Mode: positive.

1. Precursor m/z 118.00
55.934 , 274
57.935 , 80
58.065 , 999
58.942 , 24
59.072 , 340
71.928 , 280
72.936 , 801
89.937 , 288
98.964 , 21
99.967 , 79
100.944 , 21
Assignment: Likely inorganic or metal-containing ion. (p = 0.80). Retention time: 2.3 min.

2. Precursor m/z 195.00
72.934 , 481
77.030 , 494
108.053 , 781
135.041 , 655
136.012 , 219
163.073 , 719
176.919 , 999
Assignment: Likely inorganic or metal-containing ion. This scan alone may not settle the call. (p = 0.78). Retention time: 2.3 min.

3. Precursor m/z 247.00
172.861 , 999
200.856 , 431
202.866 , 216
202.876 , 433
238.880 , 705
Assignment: Likely inorganic or metal-containing ion. This scan alone may not settle the call. (p = 0.78). Retention time: 2.3 min.

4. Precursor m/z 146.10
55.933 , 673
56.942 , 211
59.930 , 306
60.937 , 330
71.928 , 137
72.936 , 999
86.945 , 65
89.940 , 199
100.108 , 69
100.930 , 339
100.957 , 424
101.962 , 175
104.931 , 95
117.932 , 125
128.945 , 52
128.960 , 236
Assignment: Likely inorganic or metal-containing ion. (p = 0.80). Retention time: 2.3 min.

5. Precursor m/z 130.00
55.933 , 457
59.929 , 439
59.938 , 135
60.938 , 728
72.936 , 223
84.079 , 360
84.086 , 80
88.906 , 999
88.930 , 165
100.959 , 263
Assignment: Likely inorganic or metal-containing ion. (p = 0.80). Retention time: 2.2 min.

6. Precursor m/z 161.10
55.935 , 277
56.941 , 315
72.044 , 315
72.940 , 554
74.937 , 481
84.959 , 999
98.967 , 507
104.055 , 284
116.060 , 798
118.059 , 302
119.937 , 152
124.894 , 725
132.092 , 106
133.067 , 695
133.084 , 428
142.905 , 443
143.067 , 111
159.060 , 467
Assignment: Likely inorganic or metal-containing ion. This scan alone may not settle the call. (p = 0.78). Retention time: 2.3 min.

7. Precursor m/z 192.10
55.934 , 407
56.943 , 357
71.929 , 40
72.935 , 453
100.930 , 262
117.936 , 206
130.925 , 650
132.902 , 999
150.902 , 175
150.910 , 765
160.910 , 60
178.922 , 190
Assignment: Likely inorganic or metal-containing ion. (p = 0.80). Retention time: 2.3 min.

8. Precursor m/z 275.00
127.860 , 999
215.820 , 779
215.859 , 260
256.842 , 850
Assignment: Likely inorganic or metal-containing ion. This scan alone may not settle the call. (p = 0.78). Retention time: 2.3 min.

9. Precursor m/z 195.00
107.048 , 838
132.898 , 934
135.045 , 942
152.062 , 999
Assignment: Likely inorganic or metal-containing ion. This scan alone may not settle the call. (p = 0.78). Retention time: 2.2 min.

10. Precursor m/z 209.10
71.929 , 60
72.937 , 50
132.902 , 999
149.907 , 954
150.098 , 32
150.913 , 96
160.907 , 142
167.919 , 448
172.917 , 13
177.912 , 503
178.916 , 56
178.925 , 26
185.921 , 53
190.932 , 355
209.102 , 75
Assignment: Likely inorganic or metal-containing ion. (p = 0.80). Retention time: 2.3 min.

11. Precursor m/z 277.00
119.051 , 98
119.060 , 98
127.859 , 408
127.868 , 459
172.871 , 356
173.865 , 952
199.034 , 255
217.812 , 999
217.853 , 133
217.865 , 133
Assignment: Likely inorganic or metal-containing ion. (p = 0.80). Retention time: 2.2 min.

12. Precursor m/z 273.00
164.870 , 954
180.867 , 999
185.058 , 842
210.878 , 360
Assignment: Likely inorganic or metal-containing ion. This scan alone may not settle the call. (p = 0.78). Retention time: 2.3 min.

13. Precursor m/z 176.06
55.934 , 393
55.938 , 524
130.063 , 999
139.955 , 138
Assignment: Likely inorganic or metal-containing ion. This scan alone may not settle the call. (p = 0.78). Retention time: 2.3 min.

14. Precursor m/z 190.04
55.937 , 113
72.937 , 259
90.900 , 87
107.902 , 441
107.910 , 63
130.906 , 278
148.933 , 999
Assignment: Likely inorganic or metal-containing ion. (p = 0.80). Retention time: 2.3 min.

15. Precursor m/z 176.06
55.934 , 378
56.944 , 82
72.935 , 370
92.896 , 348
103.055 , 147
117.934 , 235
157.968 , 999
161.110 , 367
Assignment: Likely inorganic or metal-containing ion. (p = 0.80). Retention time: 2.3 min.

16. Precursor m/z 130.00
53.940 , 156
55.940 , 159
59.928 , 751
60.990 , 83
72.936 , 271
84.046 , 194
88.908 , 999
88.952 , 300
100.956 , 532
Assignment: Likely inorganic or metal-containing ion. (p = 0.80). Retention time: 2.3 min.

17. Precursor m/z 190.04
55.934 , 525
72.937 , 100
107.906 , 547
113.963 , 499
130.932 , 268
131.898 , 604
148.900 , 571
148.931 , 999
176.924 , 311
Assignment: Likely inorganic or metal-containing ion. (p = 0.80). Retention time: 2.3 min.

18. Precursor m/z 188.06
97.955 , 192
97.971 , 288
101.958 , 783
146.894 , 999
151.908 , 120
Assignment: Likely inorganic or metal-containing ion. This scan alone may not settle the call. (p = 0.78). Retention time: 2.3 min.

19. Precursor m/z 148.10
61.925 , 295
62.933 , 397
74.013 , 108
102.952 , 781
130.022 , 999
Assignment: Likely inorganic or metal-containing ion. This scan alone may not settle the call. (p = 0.78). Retention time: 2.3 min.

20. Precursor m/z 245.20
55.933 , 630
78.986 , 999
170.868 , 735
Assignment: Likely inorganic or metal-containing ion. This scan alone may not settle the call. (p = 0.78). Retention time: 2.3 min.

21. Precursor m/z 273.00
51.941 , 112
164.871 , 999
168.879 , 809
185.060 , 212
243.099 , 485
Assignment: Likely inorganic or metal-containing ion. This scan alone may not settle the call. (p = 0.78). Retention time: 2.2 min.

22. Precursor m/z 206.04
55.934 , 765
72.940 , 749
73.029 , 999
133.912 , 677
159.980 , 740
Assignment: Likely inorganic or metal-containing ion. This scan alone may not settle the call. (p = 0.78). Retention time: 2.3 min.

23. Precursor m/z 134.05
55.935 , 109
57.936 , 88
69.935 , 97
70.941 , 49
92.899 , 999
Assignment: Likely inorganic or metal-containing ion. This scan alone may not settle the call. (p = 0.78). Retention time: 2.3 min.

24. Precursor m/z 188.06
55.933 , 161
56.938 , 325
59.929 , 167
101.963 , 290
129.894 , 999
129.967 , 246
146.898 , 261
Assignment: Likely inorganic or metal-containing ion. (p = 0.80). Retention time: 2.3 min.

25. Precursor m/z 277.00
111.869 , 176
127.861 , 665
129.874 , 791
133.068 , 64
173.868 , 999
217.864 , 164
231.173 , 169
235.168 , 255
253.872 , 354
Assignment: Likely inorganic or metal-containing ion. (p = 0.80). Retention time: 2.3 min.

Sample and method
MS platform: ABI Sciex 5600 TripleTOF
This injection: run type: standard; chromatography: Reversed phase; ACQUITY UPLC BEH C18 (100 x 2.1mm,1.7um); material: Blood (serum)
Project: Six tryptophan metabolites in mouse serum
